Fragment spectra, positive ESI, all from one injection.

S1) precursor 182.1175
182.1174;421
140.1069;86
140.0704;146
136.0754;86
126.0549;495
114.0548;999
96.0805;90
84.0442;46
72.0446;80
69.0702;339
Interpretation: Ion C10H16NO2+, likely [M+H]+ of C10H15NO2; structure open. Observed at 196 s.
Annotated peaks: m/z 69.0702 C5H9+ | m/z 72.0446 C3H6NO+ | m/z 84.0442 C4H6NO+ (loss of C6H10O) | m/z 96.0805 C6H10N+ (loss of C4H6O2) | m/z 114.0548 C5H8NO2+ (loss of C5H8) | m/z 126.0549 C6H8NO2+ (loss of C4H8) | m/z 136.0754 C8H10NO+ (loss of C2H6O) | m/z 140.0704 C7H10NO2+ (loss of C3H6) | m/z 140.1069 C8H14NO+ (loss of C2H2O) | m/z 182.1174 C10H16NO2+ precursor

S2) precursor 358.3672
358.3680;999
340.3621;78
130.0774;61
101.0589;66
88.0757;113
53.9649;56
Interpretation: The ion is C22H48NO2+. Observed at 431 s.

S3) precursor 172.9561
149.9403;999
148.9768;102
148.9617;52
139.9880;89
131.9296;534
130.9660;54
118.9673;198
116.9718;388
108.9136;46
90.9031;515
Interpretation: Likely inorganic or metal-containing ion. Observed at 711 s.

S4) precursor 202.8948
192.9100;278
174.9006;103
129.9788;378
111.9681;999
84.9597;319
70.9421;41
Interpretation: Likely inorganic or metal-containing ion. Observed at 721 s.

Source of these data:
Organism: Mus musculus
Acquired on: Q Exactive
Preparation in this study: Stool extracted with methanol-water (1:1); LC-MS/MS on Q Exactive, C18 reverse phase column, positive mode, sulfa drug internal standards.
Sample: method: C18 reverse phase, positive mode, Q Exactive; strain: C57BL/6N; treatment: MV; sleep: ad libitum; material: stool; time: pre sleep deprivation; latitude and longitude as deposited: 42.06 N, 87.67 W; extract: methanol-water (1:1)
Title: ONR Primary - Stool
Repository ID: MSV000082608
